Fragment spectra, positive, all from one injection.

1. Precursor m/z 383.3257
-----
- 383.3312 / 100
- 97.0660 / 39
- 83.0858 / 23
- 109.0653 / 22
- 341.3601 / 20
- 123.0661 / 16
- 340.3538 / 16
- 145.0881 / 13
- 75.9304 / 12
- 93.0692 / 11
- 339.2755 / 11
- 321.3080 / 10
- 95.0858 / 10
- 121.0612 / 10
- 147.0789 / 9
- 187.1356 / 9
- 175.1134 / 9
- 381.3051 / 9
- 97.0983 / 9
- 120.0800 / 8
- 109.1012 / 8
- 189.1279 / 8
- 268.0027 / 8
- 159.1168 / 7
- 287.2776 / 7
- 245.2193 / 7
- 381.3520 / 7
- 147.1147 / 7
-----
By mass alone: 159.1168 C12H15+, 120.0800 C8H10N+, 109.1012 C8H13+, 109.0653 C7H9O+, 95.0858 C7H11+, 93.0692 C7H9+, 83.0858 C6H11+. Possible markers: 120.0800 (phenylalanine immonium). No confident formula. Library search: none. Elutes at 536 s.

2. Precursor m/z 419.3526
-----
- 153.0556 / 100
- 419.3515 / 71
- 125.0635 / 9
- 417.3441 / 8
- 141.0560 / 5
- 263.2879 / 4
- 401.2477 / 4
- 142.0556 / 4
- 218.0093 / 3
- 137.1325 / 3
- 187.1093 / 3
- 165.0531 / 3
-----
Ion formula probably C27H47O3+. This scan alone may not settle the call. Elutes at 539 s.

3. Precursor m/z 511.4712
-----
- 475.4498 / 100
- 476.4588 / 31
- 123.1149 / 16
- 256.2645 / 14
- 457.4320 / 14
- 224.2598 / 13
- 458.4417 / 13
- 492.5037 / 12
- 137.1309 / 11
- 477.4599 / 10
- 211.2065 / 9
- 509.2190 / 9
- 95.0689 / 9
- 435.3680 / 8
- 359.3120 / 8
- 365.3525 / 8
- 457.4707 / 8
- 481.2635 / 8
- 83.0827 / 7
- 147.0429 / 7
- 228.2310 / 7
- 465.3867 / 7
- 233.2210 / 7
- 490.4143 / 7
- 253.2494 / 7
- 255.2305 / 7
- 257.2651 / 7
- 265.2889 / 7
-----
Ion formula probably C32H63O4+. Likely class: Fatty Acyls. (p = 0.82). Elutes at 575 s.
Peak formulas, by exact mass: 475.4498: C32H59O2+ loss of 2 H2O; 265.2889: C19H37+; 255.2305: C16H31O2+; 211.2065: C14H27O+

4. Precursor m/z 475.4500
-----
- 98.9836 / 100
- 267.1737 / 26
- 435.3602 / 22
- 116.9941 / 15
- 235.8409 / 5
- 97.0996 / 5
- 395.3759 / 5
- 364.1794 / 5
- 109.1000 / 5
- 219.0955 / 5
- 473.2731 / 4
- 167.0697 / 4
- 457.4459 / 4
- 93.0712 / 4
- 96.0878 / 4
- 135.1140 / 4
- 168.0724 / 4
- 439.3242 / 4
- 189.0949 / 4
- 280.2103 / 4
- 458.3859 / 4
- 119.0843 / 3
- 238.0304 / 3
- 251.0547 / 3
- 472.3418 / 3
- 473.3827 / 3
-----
Ion formula probably C32H59O2+. May be an in-source fragment. Much of the strong signal is not assigned to this ion. Elutes at 576 s.

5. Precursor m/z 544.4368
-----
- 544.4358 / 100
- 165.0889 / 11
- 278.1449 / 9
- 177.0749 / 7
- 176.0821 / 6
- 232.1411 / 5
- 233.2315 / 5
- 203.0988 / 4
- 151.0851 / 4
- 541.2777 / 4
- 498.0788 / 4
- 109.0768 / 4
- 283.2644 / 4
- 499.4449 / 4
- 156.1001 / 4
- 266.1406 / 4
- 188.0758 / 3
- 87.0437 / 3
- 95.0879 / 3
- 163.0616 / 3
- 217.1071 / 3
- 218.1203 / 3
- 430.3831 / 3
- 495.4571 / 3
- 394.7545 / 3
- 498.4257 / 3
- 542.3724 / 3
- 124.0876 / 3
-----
Ion formula probably C34H58NO4+. This scan alone may not settle the call. Elutes at 581 s.

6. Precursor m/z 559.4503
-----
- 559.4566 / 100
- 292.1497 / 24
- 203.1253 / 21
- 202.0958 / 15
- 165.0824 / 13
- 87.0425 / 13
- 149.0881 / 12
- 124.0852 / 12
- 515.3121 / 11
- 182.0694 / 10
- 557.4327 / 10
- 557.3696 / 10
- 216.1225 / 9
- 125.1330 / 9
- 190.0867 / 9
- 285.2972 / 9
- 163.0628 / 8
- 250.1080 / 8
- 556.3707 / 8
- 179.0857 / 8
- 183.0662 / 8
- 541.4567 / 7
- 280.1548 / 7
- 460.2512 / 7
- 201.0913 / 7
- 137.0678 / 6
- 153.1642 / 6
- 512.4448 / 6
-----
By mass alone: 153.1642 C11H21+, 125.1330 C9H17+. No confident formula. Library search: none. Elutes at 608 s.

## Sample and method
Source: Homo sapiens
Acquired on: maXis
Study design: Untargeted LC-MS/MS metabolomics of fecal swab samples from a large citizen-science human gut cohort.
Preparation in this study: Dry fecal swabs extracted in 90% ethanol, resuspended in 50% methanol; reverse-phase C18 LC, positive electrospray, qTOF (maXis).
Sample: clinical group: unhealthy (not otherwise specified); material: feces; extract: 90% ethanol, resuspended in 50% methanol
Title: AmericanGut3K dataset
